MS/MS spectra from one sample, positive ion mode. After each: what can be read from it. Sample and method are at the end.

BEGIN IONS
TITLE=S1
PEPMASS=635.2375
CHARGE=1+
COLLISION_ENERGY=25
85.0285 62 C4H5O2+
91.0391 24 C3H7O3+
97.0285 29 C5H5O2+
127.0390 66 C6H7O3+
129.0547 27 C6H9O3+
145.0495 100 C6H9O4+
163.0601 97 C6H11O5+
273.0969 31 C12H17O7+
309.1179 55 C12H21O9+
325.1128 65 C12H21O10+
END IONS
Ion C24H43O19+, likely [M+H]+ of C24H42O19; structure open. (p = 0.78). Elutes at 2.1 min.

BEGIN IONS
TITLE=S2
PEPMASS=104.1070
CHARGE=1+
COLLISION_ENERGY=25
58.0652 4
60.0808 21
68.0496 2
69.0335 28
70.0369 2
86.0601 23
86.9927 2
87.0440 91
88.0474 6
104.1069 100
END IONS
The ion is C5H14NO+. Much of the strong signal is not assigned to this ion. Elutes at 1.6 min.

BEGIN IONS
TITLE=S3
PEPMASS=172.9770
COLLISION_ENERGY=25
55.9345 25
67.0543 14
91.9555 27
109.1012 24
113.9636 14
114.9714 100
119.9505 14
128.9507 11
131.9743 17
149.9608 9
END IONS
Likely inorganic or metal-containing ion. (p = 0.80). Elutes at 2.3 min.

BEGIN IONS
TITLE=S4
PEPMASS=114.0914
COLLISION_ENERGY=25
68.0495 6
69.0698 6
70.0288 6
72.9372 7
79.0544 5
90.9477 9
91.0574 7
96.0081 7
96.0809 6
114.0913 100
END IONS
The ion is C6H12NO+. The spectrum may be mixed. Elutes at 2.3 min.

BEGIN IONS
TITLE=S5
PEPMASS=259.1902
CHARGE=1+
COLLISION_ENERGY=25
55.0544 10 C4H7+
57.0701 13 C4H9+
71.0856 25 C5H11+
101.0597 82 C5H9O2+
111.0440 73 C6H7O2+
129.0546 100 C6H9O3+
129.1023 9
139.8735 7
147.0650 70 C6H11O4+
202.0777 19
END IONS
[M+H]+ of C14H26O4; probably Mono(2-ethylhexyl) adipate, CCCCC(CC)COC(=O)CCCCC(=O)O or a near isomer. Class: Fatty Acyls. (p = 0.83). Elutes at 2.4 min.
Structure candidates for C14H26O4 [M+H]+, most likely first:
- Mono(2-ethylhexyl) adipate, CCCCC(CC)COC(=O)CCCCC(=O)O, p=0.20
- Diisobutyl adipate, CC(C)COC(=O)CCCCC(=O)OCC(C)C, p=0.04
- not listed, p=0.76

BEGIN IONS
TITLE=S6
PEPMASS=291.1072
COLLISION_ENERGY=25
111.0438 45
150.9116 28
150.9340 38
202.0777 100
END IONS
Best ion formula, uncertain: C12H19O8+. This ion alone may not settle the call. Much of the strong signal is not assigned to this ion. Elutes at 2.0 min.

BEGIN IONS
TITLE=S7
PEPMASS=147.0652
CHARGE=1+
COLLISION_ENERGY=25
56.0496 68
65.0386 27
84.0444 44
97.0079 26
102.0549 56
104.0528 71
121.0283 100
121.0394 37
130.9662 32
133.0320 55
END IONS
Best ion formula, uncertain: C6H11O4+. Much of the strong signal is not assigned to this ion. Elutes at 2.3 min.

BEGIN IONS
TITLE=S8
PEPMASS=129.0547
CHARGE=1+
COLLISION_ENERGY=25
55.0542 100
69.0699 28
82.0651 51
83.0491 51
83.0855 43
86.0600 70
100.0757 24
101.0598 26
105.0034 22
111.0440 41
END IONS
Losses from the precursor: H2O to 111.0440, CO to 101.0598, CH2O2 to 83.0491, C2H2O3 to 55.0542. Fragments with one fitting formula: 111.0440 C6H7O2+, 101.0598 C5H9O2+, 83.0491 C5H7O+, 69.0699 C5H9+, 55.0542 C4H7+. Elutes at 2.7 min.

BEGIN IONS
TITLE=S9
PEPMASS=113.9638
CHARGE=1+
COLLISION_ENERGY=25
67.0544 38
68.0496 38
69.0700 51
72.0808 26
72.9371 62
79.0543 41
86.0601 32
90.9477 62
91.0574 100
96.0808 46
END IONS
No annotation. The spectrum may be mixed. Elutes at 1.7 min.

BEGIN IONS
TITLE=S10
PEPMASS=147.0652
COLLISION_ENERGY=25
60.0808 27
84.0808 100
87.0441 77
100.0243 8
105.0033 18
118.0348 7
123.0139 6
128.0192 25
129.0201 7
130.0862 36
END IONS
Losses from the precursor: C2H4O2 to 87.0441. Fragments with one fitting formula: 87.0441 C4H7O2+, 84.0808 C5H10N+. The spectrum may be mixed. Elutes at 1.7 min.

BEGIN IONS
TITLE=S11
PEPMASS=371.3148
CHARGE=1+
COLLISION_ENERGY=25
71.0855 14 C5H11+
101.0596 41 C5H9O2+
102.0630 17
111.0440 61 C6H7O2+
112.0474 25
129.0545 100 C6H9O3+
130.0579 46
147.0650 74 C6H11O4+
148.0684 36
149.0696 5
END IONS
[M+H]+ of C22H42O4; best candidate, uncertain: Di(2-ethylhexyl) adipate, CCCCC(CC)COC(=O)CCCCC(=O)OCC(CC)CCCC. Class: Fatty Acyls. (p = 0.69). Elutes at 2.5 min.
Structure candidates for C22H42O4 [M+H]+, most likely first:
- Di(2-ethylhexyl) adipate, CCCCC(CC)COC(=O)CCCCC(=O)OCC(CC)CCCC, p=0.69
- not listed, p=0.31

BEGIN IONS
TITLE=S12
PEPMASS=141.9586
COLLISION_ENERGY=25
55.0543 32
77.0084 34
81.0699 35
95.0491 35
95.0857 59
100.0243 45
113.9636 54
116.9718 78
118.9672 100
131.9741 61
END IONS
Likely inorganic or metal-containing ion. (p = 0.80). Elutes at 2.4 min.

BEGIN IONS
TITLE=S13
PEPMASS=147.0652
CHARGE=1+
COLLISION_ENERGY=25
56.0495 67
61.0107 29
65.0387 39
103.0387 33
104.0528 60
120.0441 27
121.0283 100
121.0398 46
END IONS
Best ion formula, uncertain: C6H11O4+. Much of the strong signal is not assigned to this ion. Elutes at 2.5 min.

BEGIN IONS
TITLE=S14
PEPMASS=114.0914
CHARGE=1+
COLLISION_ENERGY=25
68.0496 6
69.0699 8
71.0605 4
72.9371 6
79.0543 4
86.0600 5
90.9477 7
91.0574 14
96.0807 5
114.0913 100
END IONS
Ion C6H12NO+, likely [M+H]+ of C6H11NO; structure open. The spectrum may be mixed. Elutes at 1.7 min.

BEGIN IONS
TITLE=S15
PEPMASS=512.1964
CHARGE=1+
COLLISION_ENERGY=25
75.0442 5 C3H7O2+
126.0549 6 C6H8NO2+
138.0549 38 C7H8NO2+
139.0582 5
168.0655 28 C8H10NO3+
186.0760 25 C8H12NO4+
204.0866 100 C8H14NO5+
205.0901 13
366.1395 16 C14H24NO10+
512.1977 31 precursor
END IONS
[M+H-H2O]+ of C20H35NO15; a weak lead is globo-H, CC(=O)NC1C(O)OC(CO)C(O)C1OC1OC(CO)C(O)C(O)C1OC1OC(C)C(O)C(O)C1O or something close to it. Class: Organooxygen compounds. (p = 0.52). Elutes at 1.9 min.
Structure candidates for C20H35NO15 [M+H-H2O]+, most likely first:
- globo-H, CC(=O)NC1C(O)OC(CO)C(O)C1OC1OC(CO)C(O)C(O)C1OC1OC(C)C(O)C(O)C1O, p=0.16
- Glycan Le-X Trisaccharide, CC(=O)NC1C(O)OC(CO)C(OC2OC(CO)C(O)C(O)C2O)C1OC1OC(C)C(O)C(O)C1O, p=0.08
- Glycan Le-A Trisaccharide, CC(=O)NC1C(O)OC(CO)C(OC2OC(C)C(O)C(O)C2O)C1OC1OC(CO)C(O)C(O)C1O, p=0.06
- not listed, p=0.70

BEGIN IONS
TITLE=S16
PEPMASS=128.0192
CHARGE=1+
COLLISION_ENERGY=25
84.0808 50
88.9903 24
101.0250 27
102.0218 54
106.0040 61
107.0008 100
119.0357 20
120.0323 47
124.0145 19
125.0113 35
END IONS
Not annotated. Elutes at 1.4 min.

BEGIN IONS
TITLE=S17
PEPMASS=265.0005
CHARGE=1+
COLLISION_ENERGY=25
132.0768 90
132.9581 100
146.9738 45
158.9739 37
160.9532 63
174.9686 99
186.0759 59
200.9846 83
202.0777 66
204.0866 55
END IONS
Likely inorganic or metal-containing ion. A better scan would help confirm this. (p = 0.78). Elutes at 2.4 min.

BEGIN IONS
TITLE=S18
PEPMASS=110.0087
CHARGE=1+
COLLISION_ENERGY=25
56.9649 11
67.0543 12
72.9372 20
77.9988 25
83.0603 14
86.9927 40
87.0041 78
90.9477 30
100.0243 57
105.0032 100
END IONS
Reads as magnesium adduct ion (MgC3H4NO2+). (p = 0.83). Elutes at 1.4 min.

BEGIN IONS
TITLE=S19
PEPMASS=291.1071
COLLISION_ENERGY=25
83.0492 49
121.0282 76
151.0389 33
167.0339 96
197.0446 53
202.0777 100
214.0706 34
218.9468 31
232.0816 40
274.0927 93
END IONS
Best ion formula, uncertain: C12H19O8+. Much of the strong signal is not assigned to this ion. Elutes at 2.1 min.

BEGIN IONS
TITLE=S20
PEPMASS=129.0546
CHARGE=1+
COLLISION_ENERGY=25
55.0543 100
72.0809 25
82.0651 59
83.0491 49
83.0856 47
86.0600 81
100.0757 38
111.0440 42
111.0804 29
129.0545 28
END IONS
Losses from the precursor: H2O to 111.0440, CH2O2 to 83.0491, C2H2O3 to 55.0543. Fragments with one fitting formula: 111.0440 C6H7O2+, 83.0491 C5H7O+, 55.0543 C4H7+. Elutes at 2.4 min.

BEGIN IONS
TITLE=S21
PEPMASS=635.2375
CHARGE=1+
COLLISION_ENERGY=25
85.0285 65 C4H5O2+
91.0391 27 C3H7O3+
97.0285 31 C5H5O2+
127.0390 67 C6H7O3+
129.0547 31 C6H9O3+
145.0495 100 C6H9O4+
163.0601 92 C6H11O5+
273.0968 25 C12H17O7+
309.1179 53 C12H21O9+
325.1128 60 C12H21O10+
END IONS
Ion C24H43O19+, likely [M+H]+ of C24H42O19; structure open. (p = 0.77). Elutes at 1.9 min.

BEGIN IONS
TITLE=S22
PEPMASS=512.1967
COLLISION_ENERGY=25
126.0549 10 C6H8NO2+
138.0549 39 C7H8NO2+
168.0654 23 C8H10NO3+
181.9583 5
186.0761 23 C8H12NO4+
202.0777 13
204.0867 100 C8H14NO5+
205.0900 6
366.1399 18 C14H24NO10+
512.1996 11 precursor
END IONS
[M+H-H2O]+ of C20H35NO15; a weak lead is globo-H, CC(=O)NC1C(O)OC(CO)C(O)C1OC1OC(CO)C(O)C(O)C1OC1OC(C)C(O)C(O)C1O or something close to it. Class: Organooxygen compounds. (p = 0.52). Elutes at 2.8 min.
Structure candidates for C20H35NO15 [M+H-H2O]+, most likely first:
- globo-H, CC(=O)NC1C(O)OC(CO)C(O)C1OC1OC(CO)C(O)C(O)C1OC1OC(C)C(O)C(O)C1O, p=0.19
- Glycan Le-X Trisaccharide, CC(=O)NC1C(O)OC(CO)C(OC2OC(CO)C(O)C(O)C2O)C1OC1OC(C)C(O)C(O)C1O, p=0.08
- Glycan Le-A Trisaccharide, CC(=O)NC1C(O)OC(CO)C(OC2OC(C)C(O)C(O)C2O)C1OC1OC(CO)C(O)C(O)C1O, p=0.06
- not listed, p=0.67

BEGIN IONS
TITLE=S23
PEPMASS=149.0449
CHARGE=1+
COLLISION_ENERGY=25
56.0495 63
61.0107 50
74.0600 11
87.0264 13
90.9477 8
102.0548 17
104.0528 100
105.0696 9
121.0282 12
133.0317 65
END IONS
Fragments with one fitting formula: 56.0495 C3H6N+. The spectrum may be mixed. Elutes at 2.7 min.

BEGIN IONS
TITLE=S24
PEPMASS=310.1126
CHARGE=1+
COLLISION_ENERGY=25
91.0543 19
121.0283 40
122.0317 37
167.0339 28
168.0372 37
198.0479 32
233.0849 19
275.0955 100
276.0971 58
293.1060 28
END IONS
The ion is C11H20NO9+. A better scan would help confirm this. Much of the strong signal is not assigned to this ion. Elutes at 2.5 min.

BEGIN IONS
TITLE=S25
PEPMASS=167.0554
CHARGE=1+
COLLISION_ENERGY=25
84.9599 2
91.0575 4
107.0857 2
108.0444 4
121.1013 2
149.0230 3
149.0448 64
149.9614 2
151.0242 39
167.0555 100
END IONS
Likely siloxane background ion. (p = 0.95). Elutes at 2.8 min.

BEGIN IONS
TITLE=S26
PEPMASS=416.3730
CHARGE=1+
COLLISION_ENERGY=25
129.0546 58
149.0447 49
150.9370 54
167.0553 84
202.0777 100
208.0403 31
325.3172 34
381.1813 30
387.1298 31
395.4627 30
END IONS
Best ion formula, uncertain: C24H50NO4+. Much of the strong signal is not assigned to this ion. Elutes at 2.1 min.

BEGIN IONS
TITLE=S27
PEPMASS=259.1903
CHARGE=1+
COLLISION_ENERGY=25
55.0543 12 C4H7+
57.0699 16 C4H9+
71.0856 22 C5H11+
83.0492 9 C5H7O+
101.0596 82 C5H9O2+
111.0440 67 C6H7O2+
129.0546 100 C6H9O3+
147.0650 68 C6H11O4+
202.0777 18
235.9626 10
END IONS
[M+H]+ of C14H26O4; probably Mono(2-ethylhexyl) adipate, CCCCC(CC)COC(=O)CCCCC(=O)O or a near isomer. Class: Fatty Acyls. (p = 0.82). Elutes at 1.6 min.
Structure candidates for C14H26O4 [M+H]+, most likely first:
- Mono(2-ethylhexyl) adipate, CCCCC(CC)COC(=O)CCCCC(=O)O, p=0.20
- Diisobutyl adipate, CC(C)COC(=O)CCCCC(=O)OCC(C)C, p=0.04
- not listed, p=0.76

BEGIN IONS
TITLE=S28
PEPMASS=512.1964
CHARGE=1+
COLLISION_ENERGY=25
75.0442 6 C3H7O2+
126.0549 8 C6H8NO2+
138.0549 44 C7H8NO2+
144.0654 6 C6H10NO3+
168.0655 30 C8H10NO3+
186.0761 27 C8H12NO4+
204.0867 100 C8H14NO5+
205.0901 13
366.1396 18 C14H24NO10+
512.1976 36 precursor
END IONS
[M+H-H2O]+ of C20H35NO15; a weak lead is globo-H, CC(=O)NC1C(O)OC(CO)C(O)C1OC1OC(CO)C(O)C(O)C1OC1OC(C)C(O)C(O)C1O or something close to it. Class: Organooxygen compounds. (p = 0.52). Elutes at 2.1 min.
Structure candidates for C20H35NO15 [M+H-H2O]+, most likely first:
- globo-H, CC(=O)NC1C(O)OC(CO)C(O)C1OC1OC(CO)C(O)C(O)C1OC1OC(C)C(O)C(O)C1O, p=0.16
- Glycan Le-X Trisaccharide, CC(=O)NC1C(O)OC(CO)C(OC2OC(CO)C(O)C(O)C2O)C1OC1OC(C)C(O)C(O)C1O, p=0.08
- Glycan Le-A Trisaccharide, CC(=O)NC1C(O)OC(CO)C(OC2OC(C)C(O)C(O)C2O)C1OC1OC(CO)C(O)C(O)C1O, p=0.06
- not listed, p=0.70

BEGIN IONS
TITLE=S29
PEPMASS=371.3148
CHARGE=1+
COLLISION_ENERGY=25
71.0855 14 C5H11+
101.0596 44 C5H9O2+
102.0630 16
111.0440 60 C6H7O2+
112.0474 24
129.0545 100 C6H9O3+
130.0579 44
147.0650 84 C6H11O4+
148.0684 37
149.0696 7
END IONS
[M+H]+ of C22H42O4; best candidate, uncertain: Di(2-ethylhexyl) adipate, CCCCC(CC)COC(=O)CCCCC(=O)OCC(CC)CCCC. Class: Fatty Acyls. (p = 0.69). Elutes at 2.8 min.
Structure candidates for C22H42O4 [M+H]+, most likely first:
- Di(2-ethylhexyl) adipate, CCCCC(CC)COC(=O)CCCCC(=O)OCC(CC)CCCC, p=0.69
- not listed, p=0.31

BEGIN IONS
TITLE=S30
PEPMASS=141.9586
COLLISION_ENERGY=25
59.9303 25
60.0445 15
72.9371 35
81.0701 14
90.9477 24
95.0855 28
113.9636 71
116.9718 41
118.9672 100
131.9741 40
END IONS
Likely inorganic or metal-containing ion. (p = 0.80). Elutes at 1.1 min.

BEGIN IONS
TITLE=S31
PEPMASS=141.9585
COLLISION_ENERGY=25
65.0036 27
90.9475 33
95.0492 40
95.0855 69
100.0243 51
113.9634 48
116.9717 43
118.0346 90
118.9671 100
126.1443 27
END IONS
Likely inorganic or metal-containing ion. A better scan would help confirm this. (p = 0.78). Elutes at 2.2 min.

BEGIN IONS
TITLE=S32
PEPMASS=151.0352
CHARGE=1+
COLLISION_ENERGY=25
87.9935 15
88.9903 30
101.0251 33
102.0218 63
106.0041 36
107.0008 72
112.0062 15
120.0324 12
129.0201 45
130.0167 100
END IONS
Reads as magnesium adduct ion (MgC5H7N2O2+). A better scan would help confirm this. (p = 0.77). Elutes at 1.4 min.

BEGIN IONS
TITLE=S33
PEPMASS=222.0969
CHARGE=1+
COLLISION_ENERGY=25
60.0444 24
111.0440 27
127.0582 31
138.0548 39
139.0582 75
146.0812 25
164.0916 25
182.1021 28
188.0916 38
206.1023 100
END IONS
Ion C8H16NO6+, likely [M+H]+ of C8H15NO6; structure open. Elutes at 2.0 min.

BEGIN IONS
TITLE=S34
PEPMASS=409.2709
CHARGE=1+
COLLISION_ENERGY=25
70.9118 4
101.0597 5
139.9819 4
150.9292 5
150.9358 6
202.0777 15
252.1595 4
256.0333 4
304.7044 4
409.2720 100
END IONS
The ion is C22H42KO4+. This ion alone may not settle the call. Elutes at 1.5 min.

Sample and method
Organism: Homo sapiens
MS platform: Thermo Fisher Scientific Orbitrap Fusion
Extract: methanol
Material: infant stool
Clinical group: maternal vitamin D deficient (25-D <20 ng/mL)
Sample metadata: chromatography: Reversed phase; Phenomenex Luna C18 (100 mm x 1 mm, 3-micron, 100 angstrom Pore); vitamin d status: Low
Title: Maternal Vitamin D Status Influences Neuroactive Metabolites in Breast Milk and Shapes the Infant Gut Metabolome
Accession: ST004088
